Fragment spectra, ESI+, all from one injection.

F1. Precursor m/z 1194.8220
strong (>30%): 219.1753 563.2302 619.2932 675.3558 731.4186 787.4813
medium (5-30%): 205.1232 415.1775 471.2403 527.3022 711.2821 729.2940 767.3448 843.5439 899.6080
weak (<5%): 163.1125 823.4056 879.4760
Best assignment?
Best ion formula, uncertain: C73H112NO12+. Eluted at 19.1 min.
Assigned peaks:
899.6080 C56H83O9+
843.5439 C52H75O9+
787.4813 C48H67O9+
731.4186 C44H59O9+
729.2940 C41H45O12+
675.3558 C40H51O9+
471.2403 C27H35O7+
415.1775 C23H27O7+
219.1753 C15H23O+
205.1232 C13H17O2+

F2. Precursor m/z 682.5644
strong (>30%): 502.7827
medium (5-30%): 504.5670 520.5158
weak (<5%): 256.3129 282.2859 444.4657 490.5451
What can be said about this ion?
Reads as inorganic or metal-containing ion. This scan alone may not settle the call. Eluted at 19.2 min.

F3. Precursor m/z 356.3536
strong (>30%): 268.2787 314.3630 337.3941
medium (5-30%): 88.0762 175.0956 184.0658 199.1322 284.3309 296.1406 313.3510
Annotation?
Best ion formula, uncertain: C22H46NO2+. Much of the strong signal is not assigned to this ion. Eluted at 19.2 min.

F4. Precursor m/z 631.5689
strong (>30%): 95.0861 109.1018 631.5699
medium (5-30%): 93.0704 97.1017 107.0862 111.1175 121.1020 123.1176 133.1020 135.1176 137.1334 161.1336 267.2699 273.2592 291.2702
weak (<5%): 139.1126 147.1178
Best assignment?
Ion C41H75O4+, likely [M+H-H2O]+ of C41H76O5; structure open. Class: Glycerolipids. Eluted at 19.4 min.
Assigned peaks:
631.5699 C41H75O4+ (precursor)
291.2702 C20H35O+
273.2592 C20H33+
267.2699 C18H35O+
161.1336 C12H17+
147.1178 C11H15+
139.1126 C9H15O+
137.1334 C10H17+
135.1176 C10H15+
133.1020 C10H13+
123.1176 C9H15+
121.1020 C9H13+
111.1175 C8H15+
109.1018 C8H13+
107.0862 C8H11+
97.1017 C7H13+
95.0861 C7H11+
93.0704 C7H9+

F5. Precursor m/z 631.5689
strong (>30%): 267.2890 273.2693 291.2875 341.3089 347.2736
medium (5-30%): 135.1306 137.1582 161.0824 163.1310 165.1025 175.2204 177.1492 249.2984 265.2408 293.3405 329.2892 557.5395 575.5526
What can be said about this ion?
Ion formula C41H75O4+; adduct and structure open. This scan alone may not settle the call. Much of the strong signal is not assigned to this ion. Eluted at 19.4 min.

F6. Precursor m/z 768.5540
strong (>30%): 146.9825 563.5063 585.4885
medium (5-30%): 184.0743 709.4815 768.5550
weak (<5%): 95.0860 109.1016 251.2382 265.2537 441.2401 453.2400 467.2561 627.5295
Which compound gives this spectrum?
Ion C41H80NNaO8P+, likely [M+Na]+ of C41H80NO8P; structure open. Class: Glycerophospholipids. Eluted at 19.6 min.
Assigned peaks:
768.5550 C41H80NNaO8P+ (precursor)
709.4815 C38H71NaO8P+ loss of C3H9N
585.4885 C36H66NaO4+ loss of C5H14NO4P
563.5063 C36H67O4+
146.9825 C2H5NaO4P+

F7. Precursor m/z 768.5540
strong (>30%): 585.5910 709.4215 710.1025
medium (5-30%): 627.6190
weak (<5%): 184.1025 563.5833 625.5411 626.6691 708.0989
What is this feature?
Best ion formula, uncertain: C41H80NNaO8P+. This scan alone may not settle the call. Much of the strong signal is not assigned to this ion. Eluted at 19.6 min.

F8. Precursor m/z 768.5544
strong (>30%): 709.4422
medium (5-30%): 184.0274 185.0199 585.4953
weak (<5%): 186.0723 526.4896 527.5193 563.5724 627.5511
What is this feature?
Best ion formula, uncertain: C41H80NNaO8P+. This scan alone may not settle the call. Much of the strong signal is not assigned to this ion. Eluted at 19.8 min.

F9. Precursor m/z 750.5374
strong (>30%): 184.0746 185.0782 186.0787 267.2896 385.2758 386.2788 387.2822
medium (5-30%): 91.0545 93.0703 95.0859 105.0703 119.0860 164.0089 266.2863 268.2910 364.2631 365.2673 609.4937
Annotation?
Small ions: 119.0860 C9H11+, 105.0703 C8H9+, 95.0859 C7H11+, 93.0703 C7H9+, 91.0545 C7H7+. Eluted at 19.8 min.

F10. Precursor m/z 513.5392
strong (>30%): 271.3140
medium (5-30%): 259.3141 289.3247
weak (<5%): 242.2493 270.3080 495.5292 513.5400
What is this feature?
Reads as inorganic or metal-containing ion. This scan alone may not settle the call. Eluted at 19.8 min.

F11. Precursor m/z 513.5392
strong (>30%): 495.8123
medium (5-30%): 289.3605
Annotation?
Reads as inorganic or metal-containing ion. This scan alone may not settle the call. Eluted at 19.8 min.

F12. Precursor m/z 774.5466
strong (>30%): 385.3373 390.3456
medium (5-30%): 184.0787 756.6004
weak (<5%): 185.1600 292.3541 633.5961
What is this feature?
Best ion formula, uncertain: C45H77NO7P+. This scan alone may not settle the call. Eluted at 20.0 min.

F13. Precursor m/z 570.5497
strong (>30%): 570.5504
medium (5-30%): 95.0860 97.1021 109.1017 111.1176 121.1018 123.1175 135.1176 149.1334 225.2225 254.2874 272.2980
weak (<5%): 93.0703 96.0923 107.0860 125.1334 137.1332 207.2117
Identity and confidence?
Small ions: 149.1334 C11H17+, 137.1332 C10H17+, 135.1176 C10H15+, 125.1334 C9H17+, 123.1175 C9H15+, 121.1018 C9H13+, 111.1176 C8H15+, 109.1017 C8H13+, 107.0860 C8H11+, 97.1021 C7H13+, 95.0860 C7H11+, 93.0703 C7H9+. Eluted at 20.0 min.

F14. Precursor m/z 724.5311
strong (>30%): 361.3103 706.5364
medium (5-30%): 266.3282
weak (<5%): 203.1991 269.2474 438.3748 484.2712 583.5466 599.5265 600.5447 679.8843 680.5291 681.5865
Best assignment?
Ion formula C41H75NO7P+; adduct and structure open. This scan alone may not settle the call. Eluted at 20.3 min.

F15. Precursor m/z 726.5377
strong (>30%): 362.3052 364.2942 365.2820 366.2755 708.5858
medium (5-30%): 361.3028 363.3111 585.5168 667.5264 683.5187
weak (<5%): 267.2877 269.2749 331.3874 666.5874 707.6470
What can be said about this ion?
Best ion formula, uncertain: C41H75NO7P+. The selected precursor is its M+2 isotope peak. Eluted at 20.3 min.

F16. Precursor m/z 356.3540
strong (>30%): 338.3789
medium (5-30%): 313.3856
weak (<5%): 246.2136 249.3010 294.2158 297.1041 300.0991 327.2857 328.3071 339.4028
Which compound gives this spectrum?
Ion formula C22H46NO2+; adduct and structure open. Much of the strong signal is not assigned to this ion. Eluted at 20.3 min.

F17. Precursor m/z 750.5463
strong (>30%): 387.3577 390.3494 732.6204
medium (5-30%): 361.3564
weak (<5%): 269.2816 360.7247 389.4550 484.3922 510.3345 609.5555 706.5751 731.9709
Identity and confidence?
Best ion formula, uncertain: C43H77NO7P+. This scan alone may not settle the call. Eluted at 20.4 min.

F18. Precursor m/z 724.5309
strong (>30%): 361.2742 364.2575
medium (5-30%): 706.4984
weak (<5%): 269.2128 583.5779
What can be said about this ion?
Ion formula C41H75NO7P+; adduct and structure open. This scan alone may not settle the call. Eluted at 20.4 min.

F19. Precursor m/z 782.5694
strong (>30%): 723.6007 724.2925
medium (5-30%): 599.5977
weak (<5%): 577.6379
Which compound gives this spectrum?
Best ion formula, uncertain: C42H82NNaO8P+. This scan alone may not settle the call. Eluted at 20.5 min.

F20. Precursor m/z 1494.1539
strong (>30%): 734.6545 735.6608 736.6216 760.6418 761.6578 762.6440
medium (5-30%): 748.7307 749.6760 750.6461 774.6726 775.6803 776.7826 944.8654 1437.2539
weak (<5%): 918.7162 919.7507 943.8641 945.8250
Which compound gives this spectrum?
Best ion formula, uncertain: C80H164N2NaO16P2+. Another ion of the same compound would help confirm this. Much of the strong signal is not assigned to this ion. Eluted at 20.5 min.

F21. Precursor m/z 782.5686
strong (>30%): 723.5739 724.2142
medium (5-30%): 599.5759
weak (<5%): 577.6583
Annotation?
Best ion formula, uncertain: C42H82NNaO8P+. This scan alone may not settle the call. Eluted at 20.7 min.

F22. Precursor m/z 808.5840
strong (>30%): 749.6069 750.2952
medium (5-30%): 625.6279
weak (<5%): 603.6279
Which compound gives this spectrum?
Ion formula C44H84NNaO8P+; adduct and structure open. This scan alone may not settle the call. Eluted at 20.7 min.

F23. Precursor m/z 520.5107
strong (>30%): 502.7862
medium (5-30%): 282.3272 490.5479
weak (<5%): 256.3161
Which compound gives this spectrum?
Reads as inorganic or metal-containing ion. This scan alone may not settle the call. Eluted at 20.9 min.

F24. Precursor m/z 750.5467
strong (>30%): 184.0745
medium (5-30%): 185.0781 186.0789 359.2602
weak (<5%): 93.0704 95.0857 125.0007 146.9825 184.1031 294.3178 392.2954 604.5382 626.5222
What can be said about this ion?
Best ion formula, uncertain: C43H77NO7P+. Class: Glycerophospholipids. Eluted at 21.0 min.
Assigned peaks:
359.2602 C23H35O3+
184.0745 C5H15NO4P+

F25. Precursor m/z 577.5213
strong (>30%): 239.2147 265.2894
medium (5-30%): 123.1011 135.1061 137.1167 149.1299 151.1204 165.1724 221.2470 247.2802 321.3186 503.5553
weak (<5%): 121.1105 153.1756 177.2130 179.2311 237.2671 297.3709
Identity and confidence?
Best ion formula, uncertain: C37H69O4+. Much of the strong signal is not assigned to this ion. Eluted at 21.0 min.

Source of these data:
Organism or sample type: Homo sapiens
Instrument: LTQ Orbitrap Velos
Preparation in this study: Bligh-Dyer chloroform/methanol/water extraction with internal standards; reverse-phase CSH C18 LC-MS/MS on Velos Orbitrap, positive mode, 34 min gradient.
Sample: strain: HEK293T; time: 48 h; treatment: viral protein NSP11 plasmid; material: cells
Dataset: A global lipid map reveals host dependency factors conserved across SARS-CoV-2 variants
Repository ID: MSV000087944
